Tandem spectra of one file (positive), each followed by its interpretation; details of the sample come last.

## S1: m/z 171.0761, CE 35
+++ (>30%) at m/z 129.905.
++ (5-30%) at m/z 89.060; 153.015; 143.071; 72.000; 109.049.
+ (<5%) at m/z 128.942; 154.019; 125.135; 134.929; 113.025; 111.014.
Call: Fragments with one fitting formula: 143.071 C7H11O3+, 89.060 C4H9O2+. Commonly read as 89.060 (polyethylene glycol unit), though other structures fit. RT 2094 s.

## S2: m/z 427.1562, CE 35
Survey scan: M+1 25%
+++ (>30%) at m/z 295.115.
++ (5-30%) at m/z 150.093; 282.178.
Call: Ion formula probably C18H28NaO10+. A better scan would help confirm this. (p = 0.70). RT 2124 s.
Annotated peaks: 295.115 = C13H20NaO6+

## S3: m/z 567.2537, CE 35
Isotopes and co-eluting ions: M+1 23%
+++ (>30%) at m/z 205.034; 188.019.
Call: Formula candidates: C27H39N2O11+, score 0.21. RT 2001 s.

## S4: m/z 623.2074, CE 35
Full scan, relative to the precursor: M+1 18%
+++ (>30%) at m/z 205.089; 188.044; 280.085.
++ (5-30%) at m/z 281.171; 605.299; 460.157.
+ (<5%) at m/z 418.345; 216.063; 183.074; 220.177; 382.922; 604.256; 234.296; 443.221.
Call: Formula candidates: C24H39N4O11S2+, score 0.15. RT 2011 s.

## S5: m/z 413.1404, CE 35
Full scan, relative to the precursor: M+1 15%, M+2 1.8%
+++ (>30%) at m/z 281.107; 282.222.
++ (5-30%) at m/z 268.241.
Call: Ion formula probably C15H21N6O8+. A better scan would help confirm this. RT 1952 s.

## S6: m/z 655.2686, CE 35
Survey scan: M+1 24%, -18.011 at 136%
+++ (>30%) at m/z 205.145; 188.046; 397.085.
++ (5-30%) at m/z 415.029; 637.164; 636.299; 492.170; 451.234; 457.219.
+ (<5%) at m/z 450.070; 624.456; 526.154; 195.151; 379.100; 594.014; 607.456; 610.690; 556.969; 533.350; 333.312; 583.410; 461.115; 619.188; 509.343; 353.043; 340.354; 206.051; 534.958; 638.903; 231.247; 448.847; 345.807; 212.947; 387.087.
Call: Formula candidates: C22H49N4O14P2+, score 0.33. RT 2008 s.

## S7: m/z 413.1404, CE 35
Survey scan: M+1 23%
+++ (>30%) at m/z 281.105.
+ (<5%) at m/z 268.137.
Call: Ion formula probably C15H21N6O8+. A better scan would help confirm this. RT 1945 s.

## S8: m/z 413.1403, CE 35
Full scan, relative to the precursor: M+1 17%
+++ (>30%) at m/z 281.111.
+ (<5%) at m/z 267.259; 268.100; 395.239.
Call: Ion formula probably C15H21N6O8+. A better scan would help confirm this. RT 1944 s.

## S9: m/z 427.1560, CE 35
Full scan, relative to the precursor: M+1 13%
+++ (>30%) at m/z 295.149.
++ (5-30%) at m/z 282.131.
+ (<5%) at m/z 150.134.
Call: Ion formula probably C18H28NaO10+. A better scan would help confirm this. RT 2119 s.

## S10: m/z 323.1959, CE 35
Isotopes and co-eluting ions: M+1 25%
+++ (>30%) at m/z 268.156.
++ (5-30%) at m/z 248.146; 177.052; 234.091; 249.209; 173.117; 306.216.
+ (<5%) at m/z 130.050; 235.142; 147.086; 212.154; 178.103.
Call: Formula candidates: C17H27N2O4+, score 0.45. RT 2109 s.

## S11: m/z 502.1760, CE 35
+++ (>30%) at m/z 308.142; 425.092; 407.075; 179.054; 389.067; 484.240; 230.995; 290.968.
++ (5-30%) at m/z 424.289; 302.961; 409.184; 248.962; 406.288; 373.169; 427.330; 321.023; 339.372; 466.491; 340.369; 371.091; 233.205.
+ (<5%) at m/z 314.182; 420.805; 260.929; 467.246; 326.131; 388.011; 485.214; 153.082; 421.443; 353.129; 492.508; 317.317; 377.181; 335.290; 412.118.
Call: No annotation. The spectrum may be mixed. RT 1925 s.

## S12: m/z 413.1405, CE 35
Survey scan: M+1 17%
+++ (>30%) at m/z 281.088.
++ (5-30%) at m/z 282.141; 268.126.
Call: Tentatively N6-Threonylcarbamoyladenosine, CC(O)C(NC(=O)Nc1ncnc2c1ncn2C1OC(CO)C(O)C1O)C(=O)O (C15H20N6O8, [M+H]+). A better scan would help confirm this. (p = 0.54). RT 1948 s.
Annotated peaks: 281.088 = C11H13N4O5+
Structure candidates for C15H20N6O8 [M+H]+, most likely first: N6-Threonylcarbamoyladenosine, CC(O)C(NC(=O)Nc1ncnc2c1ncn2C1OC(CO)C(O)C1O)C(=O)O, p=54% | other, p=46%

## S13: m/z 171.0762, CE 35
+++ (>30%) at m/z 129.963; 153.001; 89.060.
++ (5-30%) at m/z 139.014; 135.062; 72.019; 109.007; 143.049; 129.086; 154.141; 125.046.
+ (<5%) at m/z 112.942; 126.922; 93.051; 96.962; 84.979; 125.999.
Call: Fragments with one fitting formula: 89.060 C4H9O2+. Commonly read as 89.060 (polyethylene glycol unit), though other structures fit. RT 2058 s.

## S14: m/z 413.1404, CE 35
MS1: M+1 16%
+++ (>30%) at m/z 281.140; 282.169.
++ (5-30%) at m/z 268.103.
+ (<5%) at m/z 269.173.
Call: Ion formula probably C15H21N6O8+. A better scan would help confirm this. Some main peaks are unassigned, so the spectrum may be mixed. RT 1949 s.

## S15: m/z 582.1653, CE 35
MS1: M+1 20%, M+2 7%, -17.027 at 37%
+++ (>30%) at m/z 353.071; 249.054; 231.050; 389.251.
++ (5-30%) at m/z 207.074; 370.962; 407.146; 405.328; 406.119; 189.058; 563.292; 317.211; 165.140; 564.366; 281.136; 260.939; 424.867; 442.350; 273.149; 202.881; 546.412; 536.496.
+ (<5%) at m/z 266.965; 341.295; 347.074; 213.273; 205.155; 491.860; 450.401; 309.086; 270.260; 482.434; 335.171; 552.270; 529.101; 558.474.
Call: Unknown. RT 1926 s.

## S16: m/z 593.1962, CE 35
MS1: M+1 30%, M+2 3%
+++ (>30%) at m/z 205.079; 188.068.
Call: Formula candidates: C26H38N2NaO8S2+, score 0.13. RT 2014 s.

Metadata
Listed for the study as a whole: Petroselinum crispum, blank sample
Mass spectrometer: LTQ-FT (Thermo Fisher Scientific)
This injection: organism: Petroselinum crispum; tissue: root; cultivar: Paramount
Project: LC-MS analysis of parsley
Accession: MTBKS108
